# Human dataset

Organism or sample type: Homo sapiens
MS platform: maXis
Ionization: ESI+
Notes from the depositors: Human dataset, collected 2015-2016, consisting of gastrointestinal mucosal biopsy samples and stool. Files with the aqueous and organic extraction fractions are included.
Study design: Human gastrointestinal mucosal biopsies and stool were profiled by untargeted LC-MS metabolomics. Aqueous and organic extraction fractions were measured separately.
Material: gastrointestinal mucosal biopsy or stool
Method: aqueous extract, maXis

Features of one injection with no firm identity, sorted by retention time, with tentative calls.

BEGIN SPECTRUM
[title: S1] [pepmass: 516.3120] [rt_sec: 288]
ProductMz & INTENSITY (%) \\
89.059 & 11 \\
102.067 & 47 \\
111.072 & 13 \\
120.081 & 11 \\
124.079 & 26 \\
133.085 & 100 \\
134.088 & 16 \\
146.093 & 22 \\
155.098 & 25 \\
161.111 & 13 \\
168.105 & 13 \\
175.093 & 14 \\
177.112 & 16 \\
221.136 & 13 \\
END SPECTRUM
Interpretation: Small ions: 120.081 C8H10N+, 89.059 C4H9O2+.

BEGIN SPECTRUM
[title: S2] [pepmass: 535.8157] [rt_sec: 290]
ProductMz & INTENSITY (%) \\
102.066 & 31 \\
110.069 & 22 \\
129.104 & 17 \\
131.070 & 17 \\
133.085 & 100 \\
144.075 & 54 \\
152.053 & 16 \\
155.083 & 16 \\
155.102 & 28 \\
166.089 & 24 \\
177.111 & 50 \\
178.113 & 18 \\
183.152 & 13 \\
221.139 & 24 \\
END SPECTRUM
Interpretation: Small ions: 144.075 C5H10N3O2+.

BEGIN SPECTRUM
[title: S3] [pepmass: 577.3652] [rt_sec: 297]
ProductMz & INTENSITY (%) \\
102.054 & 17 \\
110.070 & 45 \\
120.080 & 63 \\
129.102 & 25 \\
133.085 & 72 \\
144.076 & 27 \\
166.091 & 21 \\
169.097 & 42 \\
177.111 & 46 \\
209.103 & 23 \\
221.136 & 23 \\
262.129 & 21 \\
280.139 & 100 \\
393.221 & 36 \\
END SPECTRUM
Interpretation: Small ions: 144.076 C5H10N3O2+, 120.080 C8H10N+, 102.054 C4H8NO2+.

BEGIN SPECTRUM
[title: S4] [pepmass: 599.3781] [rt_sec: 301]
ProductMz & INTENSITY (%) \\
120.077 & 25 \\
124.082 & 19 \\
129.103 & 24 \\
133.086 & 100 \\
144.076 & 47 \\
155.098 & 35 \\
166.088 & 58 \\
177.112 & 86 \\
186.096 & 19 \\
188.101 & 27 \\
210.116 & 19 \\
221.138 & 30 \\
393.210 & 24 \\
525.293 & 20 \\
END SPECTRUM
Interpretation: No confident match or formula.

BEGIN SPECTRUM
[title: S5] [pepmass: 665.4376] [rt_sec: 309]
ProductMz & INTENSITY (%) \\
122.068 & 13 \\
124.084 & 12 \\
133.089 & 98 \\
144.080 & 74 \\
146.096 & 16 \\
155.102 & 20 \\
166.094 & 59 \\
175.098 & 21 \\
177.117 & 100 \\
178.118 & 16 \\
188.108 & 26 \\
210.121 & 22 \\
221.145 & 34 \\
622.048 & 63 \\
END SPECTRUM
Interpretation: Small ions: 146.096 C10H12N+, 144.080 C10H10N+.

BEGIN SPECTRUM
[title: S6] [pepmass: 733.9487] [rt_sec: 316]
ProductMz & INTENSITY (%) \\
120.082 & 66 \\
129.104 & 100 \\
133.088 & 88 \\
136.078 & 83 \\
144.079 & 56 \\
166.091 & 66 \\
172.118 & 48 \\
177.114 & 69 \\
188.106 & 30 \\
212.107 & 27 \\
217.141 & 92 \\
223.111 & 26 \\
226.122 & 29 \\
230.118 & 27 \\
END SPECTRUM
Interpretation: Small ions: 172.118 C6H14N5O+.

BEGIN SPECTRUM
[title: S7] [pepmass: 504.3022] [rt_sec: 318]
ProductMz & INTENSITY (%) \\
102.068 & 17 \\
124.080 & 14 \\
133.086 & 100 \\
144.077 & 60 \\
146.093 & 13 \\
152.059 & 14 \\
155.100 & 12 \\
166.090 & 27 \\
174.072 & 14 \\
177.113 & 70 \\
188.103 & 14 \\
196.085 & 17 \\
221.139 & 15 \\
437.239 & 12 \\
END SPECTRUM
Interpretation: Likely formula C21H42O12 ([M+NH4]+, ion C21H46NO12+). A better scan would help confirm this. Estimated probability 0.75.
Candidates for C21H42O12 [M+NH4]+, with the chance of each: 23% COC(=O)COCCOCCOCCOCCOCCOCCOCCOCCOCCO; 19% O=C(O)CCOCCOCCOCCOCCOCCOCCOCCOCCOCCO; 58% none of these
Peak formulas, by exact mass: m/z 133.086 C6H13O3+; m/z 177.113 C8H17O4+; m/z 221.139 C10H21O5+; m/z 437.239 C20H37O10+

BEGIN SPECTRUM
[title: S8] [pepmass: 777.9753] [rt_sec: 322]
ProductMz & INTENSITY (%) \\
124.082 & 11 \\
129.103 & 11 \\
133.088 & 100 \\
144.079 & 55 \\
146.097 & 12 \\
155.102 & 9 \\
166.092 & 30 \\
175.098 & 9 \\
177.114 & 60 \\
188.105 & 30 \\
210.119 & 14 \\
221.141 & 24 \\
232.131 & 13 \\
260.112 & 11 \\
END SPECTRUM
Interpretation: Small ions: 146.097 C10H12N+.

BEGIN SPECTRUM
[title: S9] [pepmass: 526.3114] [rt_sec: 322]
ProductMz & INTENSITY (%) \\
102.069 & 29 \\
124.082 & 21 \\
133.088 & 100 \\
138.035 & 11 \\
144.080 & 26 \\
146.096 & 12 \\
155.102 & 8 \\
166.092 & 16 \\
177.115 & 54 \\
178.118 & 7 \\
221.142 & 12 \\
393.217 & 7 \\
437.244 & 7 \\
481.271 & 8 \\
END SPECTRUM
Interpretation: Ion formula probably C24H49NO9P+. The call may need more than this one scan. Estimated probability 0.55.
Peak formulas, by exact mass: m/z 144.080 C10H10N+; m/z 146.096 C10H12N+; m/z 393.217 C22H34O4P+; m/z 437.244 C24H38O5P+

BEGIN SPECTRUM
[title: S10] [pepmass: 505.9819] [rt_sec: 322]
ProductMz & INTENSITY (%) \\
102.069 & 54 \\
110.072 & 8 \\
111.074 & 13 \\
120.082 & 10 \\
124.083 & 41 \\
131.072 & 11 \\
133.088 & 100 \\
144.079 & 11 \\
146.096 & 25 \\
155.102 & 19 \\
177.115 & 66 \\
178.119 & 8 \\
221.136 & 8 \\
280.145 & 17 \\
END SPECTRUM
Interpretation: Small ions: 146.096 C10H12N+.

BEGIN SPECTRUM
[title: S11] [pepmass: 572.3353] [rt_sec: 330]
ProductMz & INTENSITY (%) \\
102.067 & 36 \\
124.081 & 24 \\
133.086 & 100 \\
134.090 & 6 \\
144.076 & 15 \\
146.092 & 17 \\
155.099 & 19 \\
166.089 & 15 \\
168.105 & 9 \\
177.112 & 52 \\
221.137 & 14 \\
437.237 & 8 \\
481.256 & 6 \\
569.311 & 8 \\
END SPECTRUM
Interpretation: [M+H]+ of C24H49N3O12; best candidate, uncertain: [N-]=[N+]=NCCOCCOCCOCCOCCOCCOCCOCCOCCOCCOCCOCCO. A better scan would help confirm this. Estimated probability 0.67.
Candidates for C24H49N3O12 [M+H]+, with the chance of each: 67% [N-]=[N+]=NCCOCCOCCOCCOCCOCCOCCOCCOCCOCCOCCOCCO; 33% none of these
Peak formulas, by exact mass: m/z 133.086 C6H13O3+; m/z 144.076 C5H10N3O2+; m/z 146.092 C5H12N3O2+; m/z 177.112 C8H17O4+; m/z 221.137 C10H21O5+; m/z 437.237 C20H37O10+

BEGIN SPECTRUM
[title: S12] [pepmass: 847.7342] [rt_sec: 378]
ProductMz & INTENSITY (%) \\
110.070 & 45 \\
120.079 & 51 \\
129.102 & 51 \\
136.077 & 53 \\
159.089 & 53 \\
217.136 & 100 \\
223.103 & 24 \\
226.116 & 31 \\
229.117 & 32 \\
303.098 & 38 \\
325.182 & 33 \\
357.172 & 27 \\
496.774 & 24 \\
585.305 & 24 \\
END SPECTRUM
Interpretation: Unassigned.

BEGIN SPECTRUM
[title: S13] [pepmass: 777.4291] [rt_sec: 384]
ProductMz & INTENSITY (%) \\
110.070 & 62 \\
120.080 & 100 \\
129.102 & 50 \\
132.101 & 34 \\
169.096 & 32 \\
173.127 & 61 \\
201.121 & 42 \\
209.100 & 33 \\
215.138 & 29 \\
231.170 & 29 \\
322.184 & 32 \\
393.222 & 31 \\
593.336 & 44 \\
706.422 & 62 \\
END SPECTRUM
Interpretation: Small ions: 120.080 C8H10N+.

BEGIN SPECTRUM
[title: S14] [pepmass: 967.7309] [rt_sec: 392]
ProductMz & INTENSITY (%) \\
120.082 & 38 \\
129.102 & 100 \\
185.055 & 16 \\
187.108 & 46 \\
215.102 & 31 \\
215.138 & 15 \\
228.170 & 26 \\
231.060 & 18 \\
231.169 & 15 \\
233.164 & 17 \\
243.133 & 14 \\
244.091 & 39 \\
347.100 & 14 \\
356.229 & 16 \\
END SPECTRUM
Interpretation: Small ions: 120.082 C8H10N+.

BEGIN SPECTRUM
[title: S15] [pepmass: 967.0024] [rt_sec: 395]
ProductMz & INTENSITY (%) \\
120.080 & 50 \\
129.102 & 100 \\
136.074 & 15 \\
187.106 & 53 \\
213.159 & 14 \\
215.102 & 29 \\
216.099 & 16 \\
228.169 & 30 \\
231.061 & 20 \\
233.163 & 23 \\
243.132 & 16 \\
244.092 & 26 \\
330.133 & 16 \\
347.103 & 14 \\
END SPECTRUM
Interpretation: Small ions: 120.080 C8H10N+.

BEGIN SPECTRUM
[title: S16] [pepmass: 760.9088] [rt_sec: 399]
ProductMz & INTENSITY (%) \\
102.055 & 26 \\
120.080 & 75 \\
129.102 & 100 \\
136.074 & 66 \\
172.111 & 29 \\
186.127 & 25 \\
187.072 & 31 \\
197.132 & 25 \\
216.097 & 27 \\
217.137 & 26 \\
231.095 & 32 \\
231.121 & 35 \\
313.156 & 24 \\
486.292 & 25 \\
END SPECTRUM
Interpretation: Small ions: 120.080 C8H10N+, 102.055 C4H8NO2+.

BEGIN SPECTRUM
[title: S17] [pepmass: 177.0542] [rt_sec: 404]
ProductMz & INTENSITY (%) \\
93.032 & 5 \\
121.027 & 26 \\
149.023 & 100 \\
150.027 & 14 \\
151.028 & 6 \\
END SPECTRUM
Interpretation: The ion is C10H9O3+. A better scan would help confirm this. Estimated probability 0.98.
Candidates for C10H10O4 [M+H-H2O]+, with the chance of each: 32% Monoethyl phthalate, CCOC(=O)c1ccccc1C(=O)O; 68% none of these
Peak formulas, by exact mass: m/z 121.027 C7H5O2+; m/z 149.023 C8H5O3+

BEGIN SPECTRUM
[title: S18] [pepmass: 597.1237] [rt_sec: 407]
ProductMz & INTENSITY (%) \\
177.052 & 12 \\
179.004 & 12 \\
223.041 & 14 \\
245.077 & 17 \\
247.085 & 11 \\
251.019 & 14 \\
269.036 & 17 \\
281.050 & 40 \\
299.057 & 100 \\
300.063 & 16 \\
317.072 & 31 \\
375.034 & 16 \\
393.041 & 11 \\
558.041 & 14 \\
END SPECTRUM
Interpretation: Likely siloxane background ion. A better scan would help confirm this. Estimated probability 0.93.

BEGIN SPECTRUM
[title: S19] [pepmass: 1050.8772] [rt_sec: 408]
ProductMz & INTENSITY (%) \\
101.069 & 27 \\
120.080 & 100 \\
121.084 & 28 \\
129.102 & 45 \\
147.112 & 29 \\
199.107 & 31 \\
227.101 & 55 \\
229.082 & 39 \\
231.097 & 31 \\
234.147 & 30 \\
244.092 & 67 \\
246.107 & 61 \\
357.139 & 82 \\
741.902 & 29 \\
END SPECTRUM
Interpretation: Small ions: 147.112 C6H15N2O2+.

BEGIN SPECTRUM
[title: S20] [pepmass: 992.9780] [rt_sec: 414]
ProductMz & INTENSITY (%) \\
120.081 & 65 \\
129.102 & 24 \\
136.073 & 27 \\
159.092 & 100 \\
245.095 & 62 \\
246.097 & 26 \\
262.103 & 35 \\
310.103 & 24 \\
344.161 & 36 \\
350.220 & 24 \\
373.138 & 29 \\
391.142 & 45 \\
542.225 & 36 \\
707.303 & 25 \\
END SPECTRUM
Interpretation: Small ions: 120.081 C8H10N+.

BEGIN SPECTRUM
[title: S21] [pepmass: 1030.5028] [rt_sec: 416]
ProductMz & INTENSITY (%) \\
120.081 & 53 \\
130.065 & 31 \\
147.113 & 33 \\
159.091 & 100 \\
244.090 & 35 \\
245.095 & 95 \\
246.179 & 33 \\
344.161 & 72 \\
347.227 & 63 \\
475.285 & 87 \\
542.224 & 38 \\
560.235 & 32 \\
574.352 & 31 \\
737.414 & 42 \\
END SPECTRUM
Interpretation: Small ions: 130.065 C9H8N+, 120.081 C8H10N+.

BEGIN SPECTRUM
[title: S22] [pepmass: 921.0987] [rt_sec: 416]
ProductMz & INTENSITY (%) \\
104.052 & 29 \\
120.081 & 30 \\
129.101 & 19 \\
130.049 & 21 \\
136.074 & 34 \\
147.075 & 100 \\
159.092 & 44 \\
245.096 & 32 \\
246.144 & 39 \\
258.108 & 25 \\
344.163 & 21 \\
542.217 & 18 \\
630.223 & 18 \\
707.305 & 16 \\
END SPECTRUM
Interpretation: Small ions: 147.075 C5H11N2O3+, 120.081 C8H10N+.

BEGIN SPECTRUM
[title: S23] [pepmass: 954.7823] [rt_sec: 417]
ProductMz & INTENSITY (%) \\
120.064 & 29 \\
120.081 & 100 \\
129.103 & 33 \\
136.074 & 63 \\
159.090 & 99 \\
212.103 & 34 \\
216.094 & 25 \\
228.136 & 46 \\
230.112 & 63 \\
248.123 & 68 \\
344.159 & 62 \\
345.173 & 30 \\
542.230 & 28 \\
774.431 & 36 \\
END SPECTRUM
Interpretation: Small ions: 120.081 C8H10N+, 120.064 C4H10NO3+.

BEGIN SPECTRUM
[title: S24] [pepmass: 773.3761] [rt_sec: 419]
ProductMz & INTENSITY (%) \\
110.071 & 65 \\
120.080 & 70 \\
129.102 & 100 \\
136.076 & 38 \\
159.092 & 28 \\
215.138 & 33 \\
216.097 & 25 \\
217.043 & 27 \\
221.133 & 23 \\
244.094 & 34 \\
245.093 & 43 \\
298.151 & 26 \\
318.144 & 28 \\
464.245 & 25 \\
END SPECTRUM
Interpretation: Small ions: 120.080 C8H10N+.

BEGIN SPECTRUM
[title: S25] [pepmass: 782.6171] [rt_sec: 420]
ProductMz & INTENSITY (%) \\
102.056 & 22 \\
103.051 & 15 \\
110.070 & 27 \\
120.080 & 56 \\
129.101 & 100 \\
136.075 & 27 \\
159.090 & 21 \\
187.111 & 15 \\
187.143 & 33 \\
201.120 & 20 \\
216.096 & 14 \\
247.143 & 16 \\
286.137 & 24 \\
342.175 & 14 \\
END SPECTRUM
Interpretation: Small ions: 120.080 C8H10N+, 102.056 C4H8NO2+.

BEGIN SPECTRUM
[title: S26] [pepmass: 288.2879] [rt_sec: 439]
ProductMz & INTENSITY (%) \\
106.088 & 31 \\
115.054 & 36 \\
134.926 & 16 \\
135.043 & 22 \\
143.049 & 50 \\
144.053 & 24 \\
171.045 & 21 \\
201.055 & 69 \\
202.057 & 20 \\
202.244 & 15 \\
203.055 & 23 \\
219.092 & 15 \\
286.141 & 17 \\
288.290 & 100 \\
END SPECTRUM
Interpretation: The ion is C17H38NO2+. A better scan would help confirm this. Some main peaks are unassigned, so the spectrum may be mixed.

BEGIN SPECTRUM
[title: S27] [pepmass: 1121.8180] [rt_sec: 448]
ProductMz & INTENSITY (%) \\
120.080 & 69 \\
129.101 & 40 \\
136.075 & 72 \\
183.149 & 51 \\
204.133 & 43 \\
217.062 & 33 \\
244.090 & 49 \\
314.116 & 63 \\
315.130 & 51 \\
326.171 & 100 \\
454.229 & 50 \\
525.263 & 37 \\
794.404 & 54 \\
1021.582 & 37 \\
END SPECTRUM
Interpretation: Small ions: 120.080 C8H10N+.

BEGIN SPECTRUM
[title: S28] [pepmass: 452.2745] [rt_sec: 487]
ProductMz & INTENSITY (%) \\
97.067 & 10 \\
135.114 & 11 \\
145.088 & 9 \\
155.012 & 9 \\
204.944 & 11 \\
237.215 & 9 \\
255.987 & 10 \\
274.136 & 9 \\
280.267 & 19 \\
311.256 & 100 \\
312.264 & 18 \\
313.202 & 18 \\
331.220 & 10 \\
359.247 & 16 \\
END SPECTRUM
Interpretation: Ion formula probably C21H43NO7P+. Likely class: Glycerophospholipids. Estimated probability 0.80.
Peak formulas, by exact mass: m/z 311.256 C19H35O3+

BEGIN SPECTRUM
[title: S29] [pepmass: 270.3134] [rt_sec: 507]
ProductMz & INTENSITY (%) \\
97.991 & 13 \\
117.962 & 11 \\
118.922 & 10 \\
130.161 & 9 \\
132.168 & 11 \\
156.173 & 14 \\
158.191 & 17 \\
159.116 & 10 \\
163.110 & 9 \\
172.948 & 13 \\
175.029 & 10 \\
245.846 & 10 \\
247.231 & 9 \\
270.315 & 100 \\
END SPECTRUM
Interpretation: Ion formula probably C18H40N+. May be an in-source fragment.
